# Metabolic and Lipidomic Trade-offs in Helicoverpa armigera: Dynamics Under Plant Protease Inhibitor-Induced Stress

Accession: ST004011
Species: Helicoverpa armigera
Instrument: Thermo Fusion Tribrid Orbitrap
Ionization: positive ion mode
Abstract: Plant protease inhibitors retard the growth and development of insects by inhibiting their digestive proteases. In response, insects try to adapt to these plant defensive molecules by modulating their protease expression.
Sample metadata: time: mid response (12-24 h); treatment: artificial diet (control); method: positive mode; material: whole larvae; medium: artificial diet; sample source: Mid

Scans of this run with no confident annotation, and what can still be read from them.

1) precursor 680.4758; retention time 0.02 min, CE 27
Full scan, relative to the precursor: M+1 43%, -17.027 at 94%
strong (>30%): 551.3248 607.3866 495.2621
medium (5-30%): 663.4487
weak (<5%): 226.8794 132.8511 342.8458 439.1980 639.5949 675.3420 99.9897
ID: Likely Tris(2,4-di-tert-butylphenyl)phosphate, CC(C)(C)c1ccc(OP(=O)(Oc2ccc(C(C)(C)C)cc2C(C)(C)C)Oc2ccc(C(C)(C)C)cc2C(C)(C)C)c(C(C)(C)C)c1 or a close isomer (C42H63O4P, [M+NH4]+). Class: Organic phosphoric acids and derivatives. (p = 0.75).
Chance of each structure for C42H63O4P [M+NH4]+: Tris(2,4-di-tert-butylphenyl)phosphate, CC(C)(C)c1ccc(OP(=O)(Oc2ccc(C(C)(C)C)cc2C(C)(C)C)Oc2ccc(C(C)(C)C)cc2C(C)(C)C)c(C(C)(C)C)c1: 35%; tris(3,5-ditert-butylphenyl) phosphate, CC(C)(C)c1cc(OP(=O)(Oc2cc(C(C)(C)C)cc(C(C)(C)C)c2)Oc2cc(C(C)(C)C)cc(C(C)(C)C)c2)cc(C(C)(C)C)c1: 4%; something else: 61%
Fragment ions: 495.2621 C30H40O4P+; 551.3248 C34H48O4P+; 607.3866 C38H56O4P+; 663.4487 C42H64O4P+

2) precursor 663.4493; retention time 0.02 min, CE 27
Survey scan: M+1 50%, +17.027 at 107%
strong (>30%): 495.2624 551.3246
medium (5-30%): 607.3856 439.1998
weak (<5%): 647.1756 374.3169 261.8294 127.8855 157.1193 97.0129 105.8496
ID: Likely Tris(2,4-di-tert-butylphenyl)phosphate, CC(C)(C)c1ccc(OP(=O)(Oc2ccc(C(C)(C)C)cc2C(C)(C)C)Oc2ccc(C(C)(C)C)cc2C(C)(C)C)c(C(C)(C)C)c1 or a close isomer (C42H63O4P, [M+H]+). Class: Organic phosphoric acids and derivatives. (p = 0.75).
Chance of each structure for C42H63O4P [M+H]+: Tris(2,4-di-tert-butylphenyl)phosphate, CC(C)(C)c1ccc(OP(=O)(Oc2ccc(C(C)(C)C)cc2C(C)(C)C)Oc2ccc(C(C)(C)C)cc2C(C)(C)C)c(C(C)(C)C)c1: 40%; tris(3,5-ditert-butylphenyl) phosphate, CC(C)(C)c1cc(OP(=O)(Oc2cc(C(C)(C)C)cc(C(C)(C)C)c2)Oc2cc(C(C)(C)C)cc(C(C)(C)C)c2)cc(C(C)(C)C)c1: 4%; something else: 56%
Fragment ions: 439.1998 C26H32O4P+; 495.2624 C30H40O4P+; 551.3246 C34H48O4P+; 607.3856 C38H56O4P+

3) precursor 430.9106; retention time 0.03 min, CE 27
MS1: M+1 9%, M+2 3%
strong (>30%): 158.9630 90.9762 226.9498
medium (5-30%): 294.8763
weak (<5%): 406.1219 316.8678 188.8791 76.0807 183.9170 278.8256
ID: Likely inorganic or metal-containing ion. (p = 0.80)

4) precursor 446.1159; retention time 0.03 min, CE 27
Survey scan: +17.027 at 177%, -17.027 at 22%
strong (>30%): 360.0263 359.0257
medium (5-30%): 91.0568 149.0442 342.0172 167.0547 325.9852 343.9962 225.0413 150.0433 89.0593 133.0855 341.0152 314.8675
weak (<5%): 92.0566 298.7436 407.7336 146.9819 129.1660
ID: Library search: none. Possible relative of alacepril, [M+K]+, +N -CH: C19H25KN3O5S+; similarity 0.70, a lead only. No confident formula. By mass alone: 89.0593 C4H9O2+.

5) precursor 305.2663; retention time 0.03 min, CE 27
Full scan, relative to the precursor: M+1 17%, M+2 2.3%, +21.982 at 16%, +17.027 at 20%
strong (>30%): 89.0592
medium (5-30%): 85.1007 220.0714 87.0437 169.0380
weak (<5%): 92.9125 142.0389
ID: Ion C17H37O4+, likely [M+H]+ of C17H36O4; structure open. This scan alone may not settle the call. (p = 0.86).
Chance of each structure for C17H36O4 [M+H]+: CCCCCCCCCCOCCOCCOCC(C)O (in silico): 14%; something else: 86%
Fragment ions: 85.1007 C6H13+; 87.0437 C4H7O2+

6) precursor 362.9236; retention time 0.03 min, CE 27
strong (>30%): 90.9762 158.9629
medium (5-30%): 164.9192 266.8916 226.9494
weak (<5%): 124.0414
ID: Probably not a sample metabolite as such: salt cluster ion, C5H5O10Na6+. (p = 0.94)

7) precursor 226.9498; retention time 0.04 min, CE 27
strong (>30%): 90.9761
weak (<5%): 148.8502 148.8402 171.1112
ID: Probably not a sample metabolite as such: salt cluster ion, C3HO4F3Na3+. (p = 0.97)

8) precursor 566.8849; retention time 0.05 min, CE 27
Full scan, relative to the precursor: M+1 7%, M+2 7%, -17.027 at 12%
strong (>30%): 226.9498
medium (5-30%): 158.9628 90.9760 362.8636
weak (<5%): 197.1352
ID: Likely inorganic or metal-containing ion. (p = 0.80)

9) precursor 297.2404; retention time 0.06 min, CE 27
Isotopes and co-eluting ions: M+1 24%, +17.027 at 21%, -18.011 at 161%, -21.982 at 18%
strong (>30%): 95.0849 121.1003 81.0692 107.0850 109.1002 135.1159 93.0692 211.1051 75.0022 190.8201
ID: Ion formula C18H33O3+; adduct and structure open. This scan alone may not settle the call. (p = 0.96).
Fragment ions: 81.0692 C6H9+; 93.0692 C7H9+; 95.0849 C7H11+; 107.0850 C8H11+; 109.1002 C8H13+; 121.1003 C9H13+; 135.1159 C10H15+

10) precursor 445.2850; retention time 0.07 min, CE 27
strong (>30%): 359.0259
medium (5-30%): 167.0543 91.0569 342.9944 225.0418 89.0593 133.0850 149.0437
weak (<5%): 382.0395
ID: Likely siloxane background ion. (p = 0.95) The spectrum may be mixed.

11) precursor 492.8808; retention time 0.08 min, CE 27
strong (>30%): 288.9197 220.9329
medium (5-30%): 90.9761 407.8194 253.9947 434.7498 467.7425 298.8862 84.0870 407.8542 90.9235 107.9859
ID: Likely inorganic or metal-containing ion. (p = 0.80)

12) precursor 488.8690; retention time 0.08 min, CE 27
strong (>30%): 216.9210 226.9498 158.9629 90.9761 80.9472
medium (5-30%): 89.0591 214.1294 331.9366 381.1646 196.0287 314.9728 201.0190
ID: Likely inorganic or metal-containing ion. (p = 0.80) The spectrum may be mixed.

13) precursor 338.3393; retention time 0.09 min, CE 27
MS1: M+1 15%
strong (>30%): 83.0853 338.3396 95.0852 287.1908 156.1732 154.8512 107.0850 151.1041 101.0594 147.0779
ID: Ion formula C22H44NO+; adduct and structure open. This scan alone may not settle the call.

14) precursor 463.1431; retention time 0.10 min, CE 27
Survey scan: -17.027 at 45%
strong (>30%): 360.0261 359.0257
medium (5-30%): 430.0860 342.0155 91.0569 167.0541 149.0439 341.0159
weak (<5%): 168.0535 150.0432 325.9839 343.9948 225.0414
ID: Likely siloxane background ion. This scan alone may not settle the call. (p = 0.93)

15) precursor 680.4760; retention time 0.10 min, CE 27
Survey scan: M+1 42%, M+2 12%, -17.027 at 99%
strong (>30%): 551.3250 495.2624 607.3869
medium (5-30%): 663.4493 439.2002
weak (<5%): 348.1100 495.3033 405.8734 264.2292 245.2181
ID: Likely Tris(2,4-di-tert-butylphenyl)phosphate, CC(C)(C)c1ccc(OP(=O)(Oc2ccc(C(C)(C)C)cc2C(C)(C)C)Oc2ccc(C(C)(C)C)cc2C(C)(C)C)c(C(C)(C)C)c1 or a close isomer (C42H63O4P, [M+NH4]+). Class: Organic phosphoric acids and derivatives. (p = 0.75).
Chance of each structure for C42H63O4P [M+NH4]+: Tris(2,4-di-tert-butylphenyl)phosphate, CC(C)(C)c1ccc(OP(=O)(Oc2ccc(C(C)(C)C)cc2C(C)(C)C)Oc2ccc(C(C)(C)C)cc2C(C)(C)C)c(C(C)(C)C)c1: 35%; tris(3,5-ditert-butylphenyl) phosphate, CC(C)(C)c1cc(OP(=O)(Oc2cc(C(C)(C)C)cc(C(C)(C)C)c2)Oc2cc(C(C)(C)C)cc(C(C)(C)C)c2)cc(C(C)(C)C)c1: 4%; something else: 61%
Fragment ions: 439.2002 C26H32O4P+; 495.2624 C30H40O4P+; 551.3250 C34H48O4P+; 607.3869 C38H56O4P+; 663.4493 C42H64O4P+

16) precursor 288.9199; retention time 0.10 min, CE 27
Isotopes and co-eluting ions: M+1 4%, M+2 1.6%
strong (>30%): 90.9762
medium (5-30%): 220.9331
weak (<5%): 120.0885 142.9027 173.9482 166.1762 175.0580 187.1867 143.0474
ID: Likely inorganic or metal-containing ion. (p = 0.65)
